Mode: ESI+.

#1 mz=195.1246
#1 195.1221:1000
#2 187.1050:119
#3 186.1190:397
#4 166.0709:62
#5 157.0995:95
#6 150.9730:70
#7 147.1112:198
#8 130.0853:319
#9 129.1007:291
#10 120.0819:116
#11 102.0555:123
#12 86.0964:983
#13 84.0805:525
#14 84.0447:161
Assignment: Fragments with one fitting formula: 86.0964 C5H12N+, 84.0805 C5H10N+, 84.0447 C4H6NO+. tR 88 s.

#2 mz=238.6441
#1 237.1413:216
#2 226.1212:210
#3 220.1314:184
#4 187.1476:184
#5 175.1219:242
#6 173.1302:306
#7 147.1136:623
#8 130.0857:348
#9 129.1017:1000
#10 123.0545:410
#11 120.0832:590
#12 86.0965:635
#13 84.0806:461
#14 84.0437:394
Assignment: No annotation. tR 89 s.

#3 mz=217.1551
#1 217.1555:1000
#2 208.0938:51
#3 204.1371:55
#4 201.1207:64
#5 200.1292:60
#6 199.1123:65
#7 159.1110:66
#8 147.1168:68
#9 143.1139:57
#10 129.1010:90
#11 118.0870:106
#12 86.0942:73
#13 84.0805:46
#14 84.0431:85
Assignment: Tentative composition C10H21N2O3+. tR 88 s.

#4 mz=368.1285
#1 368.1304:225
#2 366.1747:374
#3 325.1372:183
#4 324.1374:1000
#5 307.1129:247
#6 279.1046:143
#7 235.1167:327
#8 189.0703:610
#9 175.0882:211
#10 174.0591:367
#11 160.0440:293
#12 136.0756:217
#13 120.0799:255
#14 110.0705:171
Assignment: C16H22N3O5S+; most likely C16H21N3O5S as [M+H]+. No structure assigned. This scan alone may not settle the call. tR 89 s.
Peak formulas, by exact mass: 110.0705 = C5H8N3+; 120.0799 = C8H10N+; 136.0756 = C8H10NO+; 160.0440 = C6H10NO2S+; 174.0591 = C7H12NO2S+; 235.1167 = C14H19OS+; 279.1046 = C15H19O3S+ loss of CH3N3O2; 307.1129 = C15H19N2O3S+ loss of CH3NO2; 324.1374 = C15H22N3O3S+ loss of CO2; 368.1304 = C16H22N3O5S+ (precursor)
Ranked candidates for C16H21N3O5S [M+H]+: CC1(C)SC(C(NC(=O)C(N)c2ccccc2)C(=O)O)NC1C(=O)O 0.30; CC(C)(S)C(NC=C(NC(=O)C(N)c1ccccc1)C(=O)O)C(=O)O 0.07; CC1(C)SC(C(NC(=O)C(N)c2ccccc2)C2OO2)NC1C(=O)O 0.03; not listed 0.60

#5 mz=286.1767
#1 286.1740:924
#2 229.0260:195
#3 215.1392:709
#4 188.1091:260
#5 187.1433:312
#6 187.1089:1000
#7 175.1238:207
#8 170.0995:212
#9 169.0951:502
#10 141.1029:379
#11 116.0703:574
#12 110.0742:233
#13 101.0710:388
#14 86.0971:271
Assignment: C13H24N3O4+; most likely C13H23N3O4 as [M+H]+. No structure assigned. This scan alone may not settle the call. tR 89 s.
Peak formulas, by exact mass: 86.0971 = C5H12N+; 101.0710 = C4H9N2O+; 116.0703 = C5H10NO2+; 141.1029 = C7H13N2O+; 175.1238 = C11H15N2+; 187.1089 = C8H15N2O3+ loss of C5H9NO; 187.1433 = C9H19N2O2+ loss of C4H5NO2; 215.1392 = C10H19N2O3+ loss of C3H5NO; 286.1740 = C13H24N3O4+ (precursor)
Ranked candidates for C13H23N3O4 [M+H]+: Ala-Pro-Val, CC(N)C(=O)N1CCCC1C(=O)NC(C(=O)O)C(C)C 0.47; not listed 0.53

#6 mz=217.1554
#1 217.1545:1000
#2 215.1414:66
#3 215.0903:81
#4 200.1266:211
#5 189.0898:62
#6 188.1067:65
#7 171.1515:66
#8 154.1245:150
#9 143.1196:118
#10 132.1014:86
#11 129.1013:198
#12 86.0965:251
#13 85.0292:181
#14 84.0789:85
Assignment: C10H21N2O3+; most likely C10H20N2O3 as [M+H]+. No structure assigned. tR 89 s.

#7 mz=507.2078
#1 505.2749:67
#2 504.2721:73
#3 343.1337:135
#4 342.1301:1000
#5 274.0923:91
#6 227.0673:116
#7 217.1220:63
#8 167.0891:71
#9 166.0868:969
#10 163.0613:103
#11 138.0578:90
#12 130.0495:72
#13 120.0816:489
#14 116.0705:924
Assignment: C23H31N4O9+; most likely C23H30N4O9 as [M+H]+. No structure assigned. tR 90 s.
Peak formulas, by exact mass: 116.0705 = C5H10NO2+; 120.0816 = C8H10N+; 130.0495 = C5H8NO3+; 166.0868 = C9H12NO2+; 217.1220 = C14H17O2+; 227.0673 = C9H11N2O5+; 274.0923 = C11H16NO7+

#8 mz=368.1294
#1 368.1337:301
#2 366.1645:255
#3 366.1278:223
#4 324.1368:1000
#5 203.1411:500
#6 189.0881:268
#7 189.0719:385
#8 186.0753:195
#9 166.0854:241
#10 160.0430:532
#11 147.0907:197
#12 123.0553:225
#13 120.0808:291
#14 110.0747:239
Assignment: C16H22N3O5S+; most likely C16H21N3O5S as [M+H]+. No structure assigned. This scan alone may not settle the call. tR 87 s.
Peak formulas, by exact mass: 120.0808 = C8H10N+; 123.0553 = C6H7N2O+; 147.0907 = C9H11N2+; 160.0430 = C6H10NO2S+; 166.0854 = C9H12NO2+; 186.0753 = C8H12NO4+; 189.0719 = C12H13S+; 189.0881 = C7H13N2O4+; 324.1368 = C15H22N3O3S+ loss of CO2
Ranked candidates for C16H21N3O5S [M+H]+: CC1(C)SC(C(NC(=O)C(N)c2ccccc2)C(=O)O)NC1C(=O)O 0.30; CC(C)(S)C(NC=C(NC(=O)C(N)c1ccccc1)C(=O)O)C(=O)O 0.07; CC1(C)SC(C(NC(=O)C(N)c2ccccc2)C2OO2)NC1C(=O)O 0.03; not listed 0.60

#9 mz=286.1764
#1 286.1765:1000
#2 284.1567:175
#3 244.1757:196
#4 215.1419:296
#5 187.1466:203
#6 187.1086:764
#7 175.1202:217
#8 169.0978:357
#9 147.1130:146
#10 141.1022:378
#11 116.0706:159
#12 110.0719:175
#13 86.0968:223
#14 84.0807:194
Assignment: [M+H]+ of C13H23N3O4; a weak lead is Ala-Pro-Val, CC(N)C(=O)N1CCCC1C(=O)NC(C(=O)O)C(C)C or something close to it. This scan alone may not settle the call. tR 88 s.
Peak formulas, by exact mass: 84.0807 = C5H10N+; 86.0968 = C5H12N+; 110.0719 = C5H8N3+; 116.0706 = C5H10NO2+; 141.1022 = C7H13N2O+; 147.1130 = C6H15N2O2+; 169.0978 = C8H13N2O2+; 187.1086 = C8H15N2O3+ loss of C5H9NO; 286.1765 = C13H24N3O4+ (precursor)
Ranked candidates for C13H23N3O4 [M+H]+: Ala-Pro-Val, CC(N)C(=O)N1CCCC1C(=O)NC(C(=O)O)C(C)C 0.52; not listed 0.48

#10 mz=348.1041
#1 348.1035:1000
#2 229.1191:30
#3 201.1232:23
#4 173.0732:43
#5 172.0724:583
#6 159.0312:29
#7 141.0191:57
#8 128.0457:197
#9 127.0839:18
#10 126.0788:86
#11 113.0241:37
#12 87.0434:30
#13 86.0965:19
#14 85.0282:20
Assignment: [M+H]+ of C12H17N3O9; a weak lead is Cc1ncc([N+](=O)[O-])n1CCOC1OC(C(=O)O)C(O)C(O)C1O or something close to it. tR 88 s.
Peak formulas, by exact mass: 87.0434 = C4H7O2+; 113.0241 = C5H5O3+; 128.0457 = C4H6N3O2+; 141.0191 = C6H5O4+; 172.0724 = C6H10N3O3+; 229.1191 = C10H17N2O4+; 348.1035 = C12H18N3O9+ (precursor)
Ranked candidates for C12H17N3O9 [M+H]+: Cc1ncc([N+](=O)[O-])n1CCOC1OC(C(=O)O)C(O)C(O)C1O 0.51; not listed 0.49

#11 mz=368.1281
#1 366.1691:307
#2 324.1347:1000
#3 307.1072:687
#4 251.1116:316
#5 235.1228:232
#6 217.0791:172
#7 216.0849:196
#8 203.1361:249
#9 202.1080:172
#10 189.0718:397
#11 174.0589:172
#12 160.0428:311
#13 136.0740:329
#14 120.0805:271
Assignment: C16H22N3O5S+; most likely C16H21N3O5S as [M+H]+. No structure assigned. Class: Carboxylic acids and derivatives. This scan alone may not settle the call. tR 88 s.
Peak formulas, by exact mass: 120.0805 = C8H10N+; 136.0740 = C8H10NO+; 160.0428 = C6H10NO2S+; 174.0589 = C7H12NO2S+; 202.1080 = C9H16NO4+; 217.0791 = C12H13N2S+; 251.1116 = C14H19O2S+; 324.1347 = C15H22N3O3S+ loss of CO2
Ranked candidates for C16H21N3O5S [M+H]+: CC1(C)SC(C(NC(=O)C(N)c2ccccc2)C(=O)O)NC1C(=O)O 0.30; CC(C)(S)C(NC=C(NC(=O)C(N)c1ccccc1)C(=O)O)C(=O)O 0.07; CC1(C)SC(C(NC(=O)C(N)c2ccccc2)C2OO2)NC1C(=O)O 0.03; not listed 0.60

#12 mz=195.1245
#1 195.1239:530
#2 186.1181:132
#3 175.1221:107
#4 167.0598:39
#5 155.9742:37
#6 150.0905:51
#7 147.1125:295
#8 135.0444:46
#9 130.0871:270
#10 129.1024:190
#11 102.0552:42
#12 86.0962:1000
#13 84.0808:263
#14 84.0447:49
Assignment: Fragments with one fitting formula: 86.0962 C5H12N+, 84.0808 C5H10N+. tR 90 s.

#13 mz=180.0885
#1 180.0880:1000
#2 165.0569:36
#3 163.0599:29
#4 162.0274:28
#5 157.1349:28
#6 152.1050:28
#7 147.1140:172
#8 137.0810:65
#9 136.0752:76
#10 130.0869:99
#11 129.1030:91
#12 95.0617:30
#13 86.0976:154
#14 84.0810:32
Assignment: Fragments with one fitting formula: 95.0617 C5H7N2+, 84.0810 C5H10N+. tR 87 s.

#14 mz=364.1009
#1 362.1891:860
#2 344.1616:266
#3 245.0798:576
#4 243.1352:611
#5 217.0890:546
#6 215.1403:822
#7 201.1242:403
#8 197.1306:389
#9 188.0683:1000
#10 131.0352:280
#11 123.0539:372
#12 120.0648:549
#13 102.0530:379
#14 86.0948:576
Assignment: Mass differences fit C6H8O6 to 188.0683. Fragments with one fitting formula: 120.0648 C4H10NO3+, 86.0948 C5H12N+. tR 86 s.

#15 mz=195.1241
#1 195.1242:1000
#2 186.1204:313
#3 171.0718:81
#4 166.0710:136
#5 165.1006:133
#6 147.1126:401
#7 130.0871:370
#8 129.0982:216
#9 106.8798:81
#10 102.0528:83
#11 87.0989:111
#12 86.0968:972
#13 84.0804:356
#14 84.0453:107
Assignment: Fragments with one fitting formula: 86.0968 C5H12N+, 84.0804 C5H10N+, 84.0453 C4H6NO+. tR 89 s.

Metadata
Species: Mus musculus
MS platform: maXis
Preparation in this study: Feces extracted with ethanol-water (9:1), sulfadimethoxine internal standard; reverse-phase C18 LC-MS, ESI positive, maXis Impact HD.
This injection: health: NASH, obesity, HCC,CD8KO, ABX; genotype: Cd8a knockout; method: reverse phase C18, ESI positive, maXis Impact HD; time: 11 months; material: feces; treatment: high-fat diet; antibiotics: ampicillin, vancomycin, neomycin, metronidazole; strain: C57Bl/6; extract: ethanol-water (9:1)
Dataset: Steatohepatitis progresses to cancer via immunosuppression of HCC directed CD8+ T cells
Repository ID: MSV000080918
